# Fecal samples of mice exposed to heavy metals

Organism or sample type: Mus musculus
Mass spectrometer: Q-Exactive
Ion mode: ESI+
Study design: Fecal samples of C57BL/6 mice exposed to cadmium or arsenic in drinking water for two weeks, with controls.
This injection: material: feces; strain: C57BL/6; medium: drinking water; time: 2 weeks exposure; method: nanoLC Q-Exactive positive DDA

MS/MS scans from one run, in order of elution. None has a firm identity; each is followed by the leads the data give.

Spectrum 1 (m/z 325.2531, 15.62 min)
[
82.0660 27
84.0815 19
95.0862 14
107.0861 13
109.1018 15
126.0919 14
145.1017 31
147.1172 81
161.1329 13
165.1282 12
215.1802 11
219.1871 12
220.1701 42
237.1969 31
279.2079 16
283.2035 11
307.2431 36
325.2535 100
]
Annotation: Losses from the precursor: H2O to 307.2431. By mass alone: 161.1329 C12H17+, 147.1172 C11H15+, 145.1017 C11H13+, 109.1018 C8H13+, 107.0861 C8H11+, 95.0862 C7H11+, 84.0815 C5H10N+, 82.0660 C5H8N+. Formula: undetermined. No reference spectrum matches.

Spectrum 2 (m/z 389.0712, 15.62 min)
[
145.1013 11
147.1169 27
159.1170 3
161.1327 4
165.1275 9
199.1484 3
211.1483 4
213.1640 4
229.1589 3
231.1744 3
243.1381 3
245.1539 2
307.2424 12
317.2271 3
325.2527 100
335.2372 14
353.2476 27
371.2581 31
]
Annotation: By mass alone: 147.1169 C11H15+, 145.1013 C11H13+. Formula: undetermined. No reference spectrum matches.

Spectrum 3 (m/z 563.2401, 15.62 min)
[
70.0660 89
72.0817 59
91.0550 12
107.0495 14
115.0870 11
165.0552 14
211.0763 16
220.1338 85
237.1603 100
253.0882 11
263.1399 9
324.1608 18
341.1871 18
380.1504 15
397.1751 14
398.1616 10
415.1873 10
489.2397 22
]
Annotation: Losses from the precursor: C2H2O3 to 489.2397. By mass alone: 115.0870 C5H11N2O+, 91.0550 C7H7+, 72.0817 C4H10N+, 70.0660 C4H8N+. Formula candidates: C31H35N2O8+ (100% of fragment height). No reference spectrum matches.

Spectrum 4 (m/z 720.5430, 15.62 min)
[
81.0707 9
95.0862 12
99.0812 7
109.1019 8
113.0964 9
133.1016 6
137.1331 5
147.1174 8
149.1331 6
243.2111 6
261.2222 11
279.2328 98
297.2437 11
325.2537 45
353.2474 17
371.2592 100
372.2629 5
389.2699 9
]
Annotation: Formula candidates: C42H74NO8+ (97% of fragment height). Top candidate: [M+H]+ of C42H73NO8. Assuming C42H74NO8+: fragments: 389.2699 C24H37O4+, 371.2592 C24H35O3+, 353.2474 C24H33O2+, 325.2537 C23H33O+, 297.2437 C18H33O3+, 279.2328 C18H31O2+, 261.2222 C18H29O+, 243.2111 C18H27+, 149.1331 C11H17+, 147.1174 C11H15+, 137.1331 C10H17+, 133.1016 C10H13+, 113.0964 C7H13O+, 109.1019 C8H13+, 99.0812 C6H11O+, 95.0862 C7H11+, 81.0707 C6H9+. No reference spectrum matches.

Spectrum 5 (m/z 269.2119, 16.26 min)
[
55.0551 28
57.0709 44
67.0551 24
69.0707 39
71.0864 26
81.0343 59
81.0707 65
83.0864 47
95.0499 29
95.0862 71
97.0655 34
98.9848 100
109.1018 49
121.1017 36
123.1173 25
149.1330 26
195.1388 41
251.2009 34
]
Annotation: Composition C16H29O3+; not identified further. (p = 0.98).
Peak assignments: m/z 251.2009 C16H27O2+ (H2O lost); m/z 195.1388 C12H19O2+ (C4H10O lost); m/z 149.1330 C11H17+ (C5H12O3 lost); m/z 123.1173 C9H15+ (C7H14O3 lost); m/z 121.1017 C9H13+ (C7H16O3 lost); m/z 109.1018 C8H13+ (C8H16O3 lost); m/z 97.0655 C6H9O+ (C10H20O2 lost); m/z 95.0862 C7H11+ (C9H18O3 lost); m/z 95.0499 C6H7O+ (C10H22O2 lost); m/z 83.0864 C6H11+ (C10H18O3 lost); m/z 81.0707 C6H9+ (C10H20O3 lost); m/z 81.0343 C5H5O+ (C11H24O2 lost); m/z 71.0864 C5H11+ (C11H18O3 lost); m/z 69.0707 C5H9+; m/z 67.0551 C5H7+; m/z 57.0709 C4H9+; m/z 55.0551 C4H7+

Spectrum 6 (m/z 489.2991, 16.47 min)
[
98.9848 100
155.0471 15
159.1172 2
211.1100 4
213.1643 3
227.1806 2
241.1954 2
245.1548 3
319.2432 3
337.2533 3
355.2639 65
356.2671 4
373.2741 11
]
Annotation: Ion formula probably C25H46O7P+. (p = 0.51).
Peak assignments: m/z 373.2741 C24H37O3+ (CH9O4P lost); m/z 211.1100 C8H20O4P+; m/z 155.0471 C4H12O4P+; m/z 98.9848 H4O4P+

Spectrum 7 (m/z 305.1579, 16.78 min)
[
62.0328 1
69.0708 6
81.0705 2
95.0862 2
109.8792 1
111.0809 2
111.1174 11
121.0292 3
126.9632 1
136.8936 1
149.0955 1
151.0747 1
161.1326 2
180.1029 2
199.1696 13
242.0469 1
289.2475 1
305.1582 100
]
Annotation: Composition C12H26NaO7+; not identified further. This ion alone may not settle the call. (p = 0.98).
Peak assignments: m/z 305.1582 C12H26NaO7+ precursor; m/z 161.1326 C12H17+ (H9NaO7 lost); m/z 121.0292 C7H5O2+ (C5H21NaO5 lost); m/z 111.1174 C8H15+ (C4H11NaO7 lost); m/z 111.0809 C7H11O+ (C5H15NaO6 lost); m/z 95.0862 C7H11+; m/z 81.0705 C6H9+; m/z 69.0708 C5H9+

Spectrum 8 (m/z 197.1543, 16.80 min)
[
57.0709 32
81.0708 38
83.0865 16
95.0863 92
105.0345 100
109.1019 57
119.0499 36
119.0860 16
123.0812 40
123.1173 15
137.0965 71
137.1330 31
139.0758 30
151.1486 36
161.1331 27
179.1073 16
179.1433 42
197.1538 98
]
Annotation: Composition C12H21O2+; not identified further. (p = 1.00).
Peak assignments: m/z 197.1538 C12H21O2+ precursor; m/z 179.1433 C12H19O+ (H2O lost); m/z 161.1331 C12H17+ (2 H2O lost); m/z 151.1486 C11H19+ (CH2O2 lost); m/z 139.0758 C8H11O2+ (C4H10 lost); m/z 137.1330 C10H17+ (C2H4O2 lost); m/z 137.0965 C9H13O+ (C3H8O lost); m/z 123.1173 C9H15+ (C3H6O2 lost); m/z 123.0812 C8H11O+ (C4H10O lost); m/z 119.0860 C9H11+ (C3H10O2 lost); m/z 109.1019 C8H13+ (C4H8O2 lost); m/z 95.0863 C7H11+ (C5H10O2 lost); m/z 83.0865 C6H11+ (C6H10O2 lost); m/z 81.0708 C6H9+ (C6H12O2 lost); m/z 57.0709 C4H9+ (C8H12O2 lost)

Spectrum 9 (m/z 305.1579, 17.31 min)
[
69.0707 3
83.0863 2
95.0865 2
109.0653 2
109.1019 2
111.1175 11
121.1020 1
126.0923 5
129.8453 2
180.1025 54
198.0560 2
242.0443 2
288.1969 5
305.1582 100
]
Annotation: Composition C12H26NaO7+; not identified further. This ion alone may not settle the call.

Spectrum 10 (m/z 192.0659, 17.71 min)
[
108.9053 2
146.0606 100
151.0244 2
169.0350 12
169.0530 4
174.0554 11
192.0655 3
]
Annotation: [M+H]+ of C10H9NO3; a weak lead is (2-oxo-2,3-dihydro-1H-indol-3-yl)acetic acid, O=C(O)CC1C(O)=Nc2ccccc21 or something close to it. (p = 0.66).
Ranked candidates for C10H9NO3 [M+H]+: (2-oxo-2,3-dihydro-1H-indol-3-yl)acetic acid, O=C(O)CC1C(O)=Nc2ccccc21: 0.38; 4-hydroxy-1,2-dihydroquinoline-2-carboxylic acid, O=C(O)C1C=C(O)c2ccccc2N1: 0.03; other: 0.59
Peak assignments: m/z 192.0655 C10H10NO3+ precursor; m/z 174.0554 C10H8NO2+ (H2O lost); m/z 146.0606 C9H8NO+ (CH2O2 lost)

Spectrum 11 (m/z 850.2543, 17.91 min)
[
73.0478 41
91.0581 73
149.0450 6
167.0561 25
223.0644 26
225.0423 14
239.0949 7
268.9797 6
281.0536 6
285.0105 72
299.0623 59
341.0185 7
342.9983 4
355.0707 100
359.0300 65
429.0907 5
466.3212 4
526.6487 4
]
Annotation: Reads as siloxane background ion. (p = 0.95)

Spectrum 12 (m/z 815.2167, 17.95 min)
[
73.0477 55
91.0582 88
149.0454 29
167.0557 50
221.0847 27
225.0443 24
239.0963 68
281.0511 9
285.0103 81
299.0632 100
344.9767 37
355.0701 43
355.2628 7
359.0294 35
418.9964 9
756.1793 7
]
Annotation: Reads as siloxane background ion. (p = 0.95)

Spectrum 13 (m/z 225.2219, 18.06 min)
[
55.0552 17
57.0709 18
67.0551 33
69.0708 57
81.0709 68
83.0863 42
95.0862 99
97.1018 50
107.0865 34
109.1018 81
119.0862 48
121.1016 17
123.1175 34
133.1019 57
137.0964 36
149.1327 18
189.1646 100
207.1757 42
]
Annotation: Composition C15H29O+; not identified further. (p = 1.00).
Peak assignments: m/z 123.1175 C9H15+ (C6H14O lost); m/z 121.1016 C9H13+ (C6H16O lost); m/z 109.1018 C8H13+ (C7H16O lost); m/z 107.0865 C8H11+ (C7H18O lost); m/z 97.1018 C7H13+ (C8H16O lost); m/z 95.0862 C7H11+ (C8H18O lost); m/z 83.0863 C6H11+ (C9H18O lost); m/z 81.0709 C6H9+ (C9H20O lost); m/z 69.0708 C5H9+ (C10H20O lost); m/z 67.0551 C5H7+ (C10H22O lost); m/z 57.0709 C4H9+ (C11H20O lost); m/z 55.0552 C4H7+ (C11H22O lost)

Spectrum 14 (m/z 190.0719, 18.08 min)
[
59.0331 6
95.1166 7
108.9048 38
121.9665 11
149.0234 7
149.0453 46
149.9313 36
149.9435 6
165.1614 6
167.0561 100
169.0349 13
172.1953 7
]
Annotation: Reads as siloxane background ion. (p = 0.95)

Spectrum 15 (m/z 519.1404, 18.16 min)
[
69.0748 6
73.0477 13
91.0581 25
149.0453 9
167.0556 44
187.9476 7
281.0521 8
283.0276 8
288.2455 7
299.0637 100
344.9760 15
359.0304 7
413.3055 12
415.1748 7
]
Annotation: Reads as siloxane background ion. (p = 0.95)
